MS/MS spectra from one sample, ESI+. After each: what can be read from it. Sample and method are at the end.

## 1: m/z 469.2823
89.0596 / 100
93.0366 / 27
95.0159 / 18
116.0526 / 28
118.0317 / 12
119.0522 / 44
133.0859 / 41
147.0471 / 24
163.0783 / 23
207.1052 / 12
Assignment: By mass alone: 89.0596 C4H9O2+. Possible markers: 89.0596 (polyethylene glycol unit). No confident formula. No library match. tR 10.0 min.

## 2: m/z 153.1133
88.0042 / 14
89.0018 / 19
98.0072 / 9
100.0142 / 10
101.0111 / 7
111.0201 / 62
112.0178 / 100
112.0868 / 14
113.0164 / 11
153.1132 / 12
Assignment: Composition C7H13N4+; not identified further. A better scan would help confirm this. Much of the strong signal is not assigned to this ion. tR 10.1 min.

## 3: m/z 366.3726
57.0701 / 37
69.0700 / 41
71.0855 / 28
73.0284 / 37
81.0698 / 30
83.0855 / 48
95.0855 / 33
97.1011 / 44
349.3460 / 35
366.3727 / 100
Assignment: Ion C24H48NO+, likely [M+H]+ of C24H47NO; structure open. Likely class: Fatty Acyls. Estimated probability 0.95. tR 9.8 min.
Peak assignments: 57.0701 C4H9+; 69.0700 C5H9+; 71.0855 C5H11+; 81.0698 C6H9+; 83.0855 C6H11+; 95.0855 C7H11+; 97.1011 C7H13+; 349.3460 C24H45O+ loss of NH3; 366.3727 C24H48NO+ precursor

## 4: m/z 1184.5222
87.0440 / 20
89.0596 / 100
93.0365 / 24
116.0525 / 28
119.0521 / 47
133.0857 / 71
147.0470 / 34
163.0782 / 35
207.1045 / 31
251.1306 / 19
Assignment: By mass alone: 89.0596 C4H9O2+, 87.0440 C4H7O2+. Possible markers: 89.0596 (polyethylene glycol unit). No confident formula. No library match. tR 9.8 min.

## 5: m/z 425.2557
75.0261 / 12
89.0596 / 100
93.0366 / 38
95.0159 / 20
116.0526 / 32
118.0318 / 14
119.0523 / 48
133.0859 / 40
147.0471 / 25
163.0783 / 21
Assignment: By mass alone: 89.0596 C4H9O2+. Possible markers: 89.0596 (polyethylene glycol unit). Candidate ion formulas, none certain: C20H41O7S+, score 0.09. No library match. tR 9.5 min.

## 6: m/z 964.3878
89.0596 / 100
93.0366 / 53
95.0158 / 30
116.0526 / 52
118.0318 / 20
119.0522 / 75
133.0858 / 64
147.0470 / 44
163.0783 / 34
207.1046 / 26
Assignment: By mass alone: 89.0596 C4H9O2+. Possible markers: 89.0596 (polyethylene glycol unit). No confident formula. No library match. tR 9.9 min.

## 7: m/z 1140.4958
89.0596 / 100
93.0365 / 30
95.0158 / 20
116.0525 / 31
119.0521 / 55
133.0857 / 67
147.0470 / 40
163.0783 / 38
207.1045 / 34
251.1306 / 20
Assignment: By mass alone: 89.0596 C4H9O2+. Possible markers: 89.0596 (polyethylene glycol unit). No confident formula. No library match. tR 9.8 min.

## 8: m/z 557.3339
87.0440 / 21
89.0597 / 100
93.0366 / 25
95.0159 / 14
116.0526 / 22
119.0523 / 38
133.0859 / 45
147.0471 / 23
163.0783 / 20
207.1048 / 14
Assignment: Best ion formula, uncertain: C30H45N4O6+. This spectrum alone may not be enough to confirm it. Estimated probability 0.68. tR 9.6 min.
Ranked candidates for C30H44N4O6 [M+H]+: Turnagainolide B, CCC(C)C1NC(=O)C(C)NC(=O)C(C(C)C)NC(=O)CC(C=Cc2ccccc2)OC(=O)C(C(C)C)NC1=O: 0.26; CCC(C)C(NC(=O)C(C)NC(=O)C(NC(=O)C=CC=Cc1ccccc1)C(C)C)C(=O)NC(C(=O)O)C(C)C (in silico): 0.05; something else: 0.69
Peak assignments: 87.0440 C4H7O2+; 207.1048 C15H13N+•

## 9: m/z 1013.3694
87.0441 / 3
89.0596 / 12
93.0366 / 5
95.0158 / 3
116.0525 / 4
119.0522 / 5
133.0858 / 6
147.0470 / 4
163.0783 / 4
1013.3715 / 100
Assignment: By mass alone: 89.0596 C4H9O2+, 87.0441 C4H7O2+. Possible markers: 89.0596 (polyethylene glycol unit). No confident formula. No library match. tR 9.9 min.

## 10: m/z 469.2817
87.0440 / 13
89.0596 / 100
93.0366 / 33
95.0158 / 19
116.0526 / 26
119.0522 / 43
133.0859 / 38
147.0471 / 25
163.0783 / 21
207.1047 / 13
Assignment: By mass alone: 89.0596 C4H9O2+, 87.0440 C4H7O2+. Possible markers: 89.0596 (polyethylene glycol unit). No confident formula. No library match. tR 9.6 min.

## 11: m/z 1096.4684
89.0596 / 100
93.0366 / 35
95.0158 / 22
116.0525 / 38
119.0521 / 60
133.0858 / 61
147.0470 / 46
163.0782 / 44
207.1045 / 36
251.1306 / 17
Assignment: By mass alone: 89.0596 C4H9O2+. Possible markers: 89.0596 (polyethylene glycol unit). No confident formula. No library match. tR 9.8 min.

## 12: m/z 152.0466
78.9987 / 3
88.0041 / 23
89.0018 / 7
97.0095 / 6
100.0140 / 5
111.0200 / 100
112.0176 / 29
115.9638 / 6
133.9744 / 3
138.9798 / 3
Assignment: Candidate ion formulas, none certain: C9H7NNa+, score 0.08. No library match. tR 9.7 min.

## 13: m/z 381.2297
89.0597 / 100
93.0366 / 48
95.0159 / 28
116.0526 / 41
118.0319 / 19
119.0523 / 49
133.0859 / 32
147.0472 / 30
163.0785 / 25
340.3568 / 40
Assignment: By mass alone: 89.0597 C4H9O2+. Possible markers: 89.0597 (polyethylene glycol unit). No confident formula. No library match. tR 9.6 min.

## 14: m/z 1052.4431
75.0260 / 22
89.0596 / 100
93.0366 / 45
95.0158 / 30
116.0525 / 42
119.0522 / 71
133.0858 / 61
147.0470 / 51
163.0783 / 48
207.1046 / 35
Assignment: By mass alone: 89.0596 C4H9O2+. Possible markers: 89.0596 (polyethylene glycol unit). No confident formula. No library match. tR 9.8 min.

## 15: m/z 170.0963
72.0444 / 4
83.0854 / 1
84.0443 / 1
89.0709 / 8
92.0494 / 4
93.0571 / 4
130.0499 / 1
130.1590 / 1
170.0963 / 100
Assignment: Composition C12H12N+; not identified further. tR 9.5 min.

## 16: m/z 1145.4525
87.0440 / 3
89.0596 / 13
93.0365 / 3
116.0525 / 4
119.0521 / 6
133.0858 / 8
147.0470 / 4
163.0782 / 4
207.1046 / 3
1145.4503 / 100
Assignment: By mass alone: 89.0596 C4H9O2+, 87.0440 C4H7O2+. Possible markers: 89.0596 (polyethylene glycol unit). No confident formula. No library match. tR 9.8 min.

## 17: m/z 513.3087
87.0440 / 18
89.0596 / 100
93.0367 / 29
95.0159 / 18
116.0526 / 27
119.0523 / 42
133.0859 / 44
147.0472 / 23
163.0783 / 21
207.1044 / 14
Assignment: By mass alone: 89.0596 C4H9O2+, 87.0440 C4H7O2+. Possible markers: 89.0596 (polyethylene glycol unit). Candidate ion formulas, none certain: C24H49O9S+, score 0.27. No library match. tR 10.1 min.

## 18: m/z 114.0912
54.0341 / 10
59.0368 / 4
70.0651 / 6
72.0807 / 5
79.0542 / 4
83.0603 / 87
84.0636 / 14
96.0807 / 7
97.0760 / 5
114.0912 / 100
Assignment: Ion C6H12NO+, likely [M+H]+ of C6H11NO; structure open. tR 10.1 min.

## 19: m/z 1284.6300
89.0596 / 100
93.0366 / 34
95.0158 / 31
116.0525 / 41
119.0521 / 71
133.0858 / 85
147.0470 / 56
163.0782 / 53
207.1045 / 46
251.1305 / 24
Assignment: By mass alone: 89.0596 C4H9O2+. Possible markers: 89.0596 (polyethylene glycol unit). No confident formula. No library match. tR 9.7 min.

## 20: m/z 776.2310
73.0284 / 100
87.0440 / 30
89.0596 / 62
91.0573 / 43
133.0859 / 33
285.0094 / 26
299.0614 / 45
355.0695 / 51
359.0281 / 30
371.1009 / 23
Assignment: Likely siloxane background ion. A better scan would help confirm this. Estimated probability 0.93. tR 10.0 min.

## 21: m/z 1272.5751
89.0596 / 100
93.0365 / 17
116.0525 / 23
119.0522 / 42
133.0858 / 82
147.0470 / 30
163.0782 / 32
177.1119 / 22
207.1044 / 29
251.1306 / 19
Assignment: By mass alone: 89.0596 C4H9O2+. Possible markers: 89.0596 (polyethylene glycol unit). No confident formula. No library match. tR 9.8 min.

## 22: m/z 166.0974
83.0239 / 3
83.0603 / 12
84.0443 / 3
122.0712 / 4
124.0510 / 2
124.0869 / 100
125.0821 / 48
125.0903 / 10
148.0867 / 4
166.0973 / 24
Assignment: Ion C8H12N3O+, likely [M+H]+ of C8H11N3O; structure open. Estimated probability 0.90. tR 10.0 min.
Ranked candidates for C8H11N3O [M+H]+: N-(2,5-dimethylpyrimidin-4-yl)acetamide, CC(=O)Nc1nc(C)ncc1C (in silico): 0.09; CC(=O)Nc1cnc(C)nc1C (in silico): 0.04; CC(=O)Nc1nc(C)cnc1C (in silico): 0.04; something else: 0.83
Peak assignments: 83.0603 C4H7N2+ loss of C4H5NO; 122.0712 C6H8N3+ loss of C2H4O; 124.0869 C6H10N3+ loss of C2H2O; 166.0973 C8H12N3O+ precursor

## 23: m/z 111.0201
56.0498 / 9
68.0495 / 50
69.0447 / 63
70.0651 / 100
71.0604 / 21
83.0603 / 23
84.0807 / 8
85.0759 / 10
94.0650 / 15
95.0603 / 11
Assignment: No confident formula. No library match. tR 10.1 min.

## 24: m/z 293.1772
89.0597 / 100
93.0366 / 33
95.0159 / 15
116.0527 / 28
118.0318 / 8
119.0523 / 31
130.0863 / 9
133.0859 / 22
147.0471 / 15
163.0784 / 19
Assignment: Candidate ion formulas, none certain: C14H29O4S+, score 0.62. Top candidate: [M+H]+ of C14H28O4S. Under C14H29O4S+: main product ions: 163.0784 C7H15O2S+, 147.0471 C6H11O2S+, 119.0523 C5H11OS+, 95.0159 C2H7O2S+, 93.0366 C3H9OS+. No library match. tR 9.6 min.

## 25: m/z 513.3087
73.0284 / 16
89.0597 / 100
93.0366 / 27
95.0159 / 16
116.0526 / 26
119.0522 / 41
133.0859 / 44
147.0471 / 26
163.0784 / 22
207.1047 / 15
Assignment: By mass alone: 89.0597 C4H9O2+, 73.0284 C3H5O2+. Possible markers: 89.0597 (polyethylene glycol unit). No confident formula. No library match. tR 9.5 min.

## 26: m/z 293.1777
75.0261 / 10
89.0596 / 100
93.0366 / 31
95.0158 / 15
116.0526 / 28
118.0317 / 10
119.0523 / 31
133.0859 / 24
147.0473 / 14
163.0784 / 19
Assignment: Candidate ion formulas, none certain: C14H29O4S+, score 0.66. Top candidate: [M+H]+ of C14H28O4S. Under C14H29O4S+: peaks explained: 163.0784 C7H15O2S+, 147.0473 C6H11O2S+, 119.0523 C5H11OS+, 95.0158 C2H7O2S+, 93.0366 C3H9OS+, 75.0261 C3H7S+. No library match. tR 10.1 min.

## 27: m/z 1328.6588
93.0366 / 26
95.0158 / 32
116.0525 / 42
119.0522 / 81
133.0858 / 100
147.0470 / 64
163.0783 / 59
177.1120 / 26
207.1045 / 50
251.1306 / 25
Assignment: No confident formula. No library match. tR 9.7 min.

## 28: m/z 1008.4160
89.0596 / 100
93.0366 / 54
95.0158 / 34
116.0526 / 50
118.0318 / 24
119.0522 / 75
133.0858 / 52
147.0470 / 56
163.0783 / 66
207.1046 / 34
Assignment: By mass alone: 89.0596 C4H9O2+. Possible markers: 89.0596 (polyethylene glycol unit). No confident formula. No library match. tR 9.9 min.

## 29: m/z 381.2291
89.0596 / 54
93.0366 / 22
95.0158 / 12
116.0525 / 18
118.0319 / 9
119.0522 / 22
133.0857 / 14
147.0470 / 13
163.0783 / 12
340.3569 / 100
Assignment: By mass alone: 89.0596 C4H9O2+. Possible markers: 89.0596 (polyethylene glycol unit). No confident formula. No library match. tR 10.1 min.

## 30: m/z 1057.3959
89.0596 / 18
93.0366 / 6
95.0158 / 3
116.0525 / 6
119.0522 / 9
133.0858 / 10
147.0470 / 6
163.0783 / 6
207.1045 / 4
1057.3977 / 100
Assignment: By mass alone: 89.0596 C4H9O2+. Possible markers: 89.0596 (polyethylene glycol unit). No confident formula. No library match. tR 9.9 min.

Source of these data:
Source given for the study: built environment
Instrument: Q Exactive
Method: C18 positive ESI Q Exactive Plus
Material: metal surface swab
Setting: research building
Surface location: WomensRestroom_DoorHandle
Extract: 50% ethanol
Dataset: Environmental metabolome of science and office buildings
